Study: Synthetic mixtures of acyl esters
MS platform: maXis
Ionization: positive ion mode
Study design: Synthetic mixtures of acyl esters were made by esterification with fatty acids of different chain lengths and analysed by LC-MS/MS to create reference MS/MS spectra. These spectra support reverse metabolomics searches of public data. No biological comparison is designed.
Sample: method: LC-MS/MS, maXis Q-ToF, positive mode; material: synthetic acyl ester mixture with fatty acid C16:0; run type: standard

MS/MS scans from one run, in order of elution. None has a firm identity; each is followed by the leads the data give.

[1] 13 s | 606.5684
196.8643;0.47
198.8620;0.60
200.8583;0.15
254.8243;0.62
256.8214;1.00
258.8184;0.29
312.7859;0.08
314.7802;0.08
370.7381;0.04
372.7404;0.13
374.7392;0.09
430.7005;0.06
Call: Likely inorganic or metal-containing ion. (p = 0.80)

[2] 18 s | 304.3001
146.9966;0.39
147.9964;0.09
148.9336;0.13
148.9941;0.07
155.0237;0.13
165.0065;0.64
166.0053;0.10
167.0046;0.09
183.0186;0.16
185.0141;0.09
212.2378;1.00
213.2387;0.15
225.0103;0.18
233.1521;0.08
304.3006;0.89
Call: The ion is C21H38N+.

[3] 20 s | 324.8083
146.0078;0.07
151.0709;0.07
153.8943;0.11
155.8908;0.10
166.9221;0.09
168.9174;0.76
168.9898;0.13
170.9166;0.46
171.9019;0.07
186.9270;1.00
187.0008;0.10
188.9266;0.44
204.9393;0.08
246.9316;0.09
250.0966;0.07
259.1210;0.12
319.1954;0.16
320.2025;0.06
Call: Likely inorganic or metal-containing ion. (p = 0.80)

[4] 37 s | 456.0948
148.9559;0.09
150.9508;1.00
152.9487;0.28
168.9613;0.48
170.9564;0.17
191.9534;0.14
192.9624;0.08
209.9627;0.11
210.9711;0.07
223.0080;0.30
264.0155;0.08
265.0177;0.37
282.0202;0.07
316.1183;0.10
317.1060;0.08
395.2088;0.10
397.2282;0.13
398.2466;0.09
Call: Likely inorganic or metal-containing ion. (p = 0.80)

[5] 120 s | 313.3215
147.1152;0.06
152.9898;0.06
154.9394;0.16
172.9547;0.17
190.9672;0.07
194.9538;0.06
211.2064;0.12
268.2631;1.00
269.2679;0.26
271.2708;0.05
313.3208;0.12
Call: [M+H]+ of C19H40N2O; a weak lead is N-[3-(dimethylamino)propyl]tetradecanamide, CCCCCCCCCCCCCC(=O)NCCCN(C)C or something close to it. (p = 0.59).
Annotated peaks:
  268.2631: C17H34NO+ (loss of C2H7N)
  313.3208: C19H41N2O+ (precursor)
Possible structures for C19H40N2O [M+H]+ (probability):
  N-[3-(dimethylamino)propyl]tetradecanamide, CCCCCCCCCCCCCC(=O)NCCCN(C)C (0.59)
  something else (0.41)

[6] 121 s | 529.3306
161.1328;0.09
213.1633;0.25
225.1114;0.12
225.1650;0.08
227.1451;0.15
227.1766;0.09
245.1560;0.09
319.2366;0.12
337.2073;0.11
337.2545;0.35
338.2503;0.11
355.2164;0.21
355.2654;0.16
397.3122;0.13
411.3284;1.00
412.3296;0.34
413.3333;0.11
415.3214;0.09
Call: Low-mass fragments fit 161.1328 C12H17+.

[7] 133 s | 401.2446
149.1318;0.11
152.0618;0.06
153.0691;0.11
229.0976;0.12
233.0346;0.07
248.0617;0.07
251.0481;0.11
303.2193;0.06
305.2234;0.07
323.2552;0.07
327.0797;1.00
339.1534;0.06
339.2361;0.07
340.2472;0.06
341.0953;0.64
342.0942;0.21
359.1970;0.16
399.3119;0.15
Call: Mass differences fit C3H6 to 359.1970. Low-mass fragments fit 149.1318 C11H17+.

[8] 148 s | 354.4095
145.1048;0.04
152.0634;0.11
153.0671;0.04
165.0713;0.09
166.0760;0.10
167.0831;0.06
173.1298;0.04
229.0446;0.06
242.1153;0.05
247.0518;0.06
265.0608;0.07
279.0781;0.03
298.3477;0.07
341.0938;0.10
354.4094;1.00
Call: Ion formula probably C24H52N+. This scan alone may not settle the call.

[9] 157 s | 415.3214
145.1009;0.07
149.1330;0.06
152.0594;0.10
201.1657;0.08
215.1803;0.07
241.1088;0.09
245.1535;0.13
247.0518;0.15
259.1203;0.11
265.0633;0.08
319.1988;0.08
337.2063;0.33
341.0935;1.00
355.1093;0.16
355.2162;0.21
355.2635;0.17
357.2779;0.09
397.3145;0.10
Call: Low-mass fragments fit 145.1009 C11H13+.

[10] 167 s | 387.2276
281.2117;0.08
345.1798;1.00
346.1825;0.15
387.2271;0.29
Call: Formula candidates: C22H31N2O4+ 0.35. Mass differences fit C3H6 to 345.1798.

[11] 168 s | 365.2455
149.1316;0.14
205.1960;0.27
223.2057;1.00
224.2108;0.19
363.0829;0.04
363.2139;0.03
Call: Formula candidates: C18H38O5P+ 0.17.

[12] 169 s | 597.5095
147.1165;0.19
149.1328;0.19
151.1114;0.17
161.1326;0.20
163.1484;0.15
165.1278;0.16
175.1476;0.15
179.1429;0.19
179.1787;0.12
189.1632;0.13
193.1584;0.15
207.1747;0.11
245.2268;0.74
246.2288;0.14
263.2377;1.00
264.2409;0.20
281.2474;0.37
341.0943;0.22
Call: The ion is C36H69O6+. Likely class: Fatty Acyls. (p = 0.99).
Annotated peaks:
  147.1165: C11H15+
  149.1328: C11H17+
  151.1114: C10H15O+
  161.1326: C12H17+
  163.1484: C12H19+
  165.1278: C11H17O+
  175.1476: C13H19+
  179.1429: C12H19O+
  179.1787: C13H23+
  189.1632: C14H21+
  193.1584: C13H21O+
  207.1747: C14H23O+
  245.2268: C18H29+
  281.2474: C18H33O2+

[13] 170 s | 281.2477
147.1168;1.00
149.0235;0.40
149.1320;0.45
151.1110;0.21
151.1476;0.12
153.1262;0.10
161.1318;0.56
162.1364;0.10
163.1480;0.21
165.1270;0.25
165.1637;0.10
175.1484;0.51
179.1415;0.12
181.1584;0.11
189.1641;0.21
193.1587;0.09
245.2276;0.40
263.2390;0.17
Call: Ion formula probably C18H33O2+. This scan alone may not settle the call.

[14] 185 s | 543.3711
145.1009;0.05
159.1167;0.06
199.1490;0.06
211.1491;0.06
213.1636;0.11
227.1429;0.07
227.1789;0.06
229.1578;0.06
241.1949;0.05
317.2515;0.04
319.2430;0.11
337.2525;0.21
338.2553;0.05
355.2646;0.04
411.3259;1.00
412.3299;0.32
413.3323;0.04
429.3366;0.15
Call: Low-mass fragments fit 159.1167 C12H15+, 145.1009 C11H13+.

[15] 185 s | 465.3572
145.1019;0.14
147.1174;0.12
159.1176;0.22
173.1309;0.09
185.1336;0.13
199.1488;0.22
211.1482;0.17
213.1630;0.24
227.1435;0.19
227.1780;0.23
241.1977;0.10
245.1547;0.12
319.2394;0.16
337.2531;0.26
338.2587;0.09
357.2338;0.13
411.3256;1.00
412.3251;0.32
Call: Ion formula probably C28H49O5+. This ion alone may not settle the call. (p = 0.70).
Annotated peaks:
  145.1019: C11H13+
  147.1174: C11H15+
  159.1176: C12H15+
  199.1488: C15H19+
  211.1482: C16H19+
  213.1630: C16H21+
  227.1435: C16H19O+
  411.3256: C28H43O2+ (loss of 3 H2O)
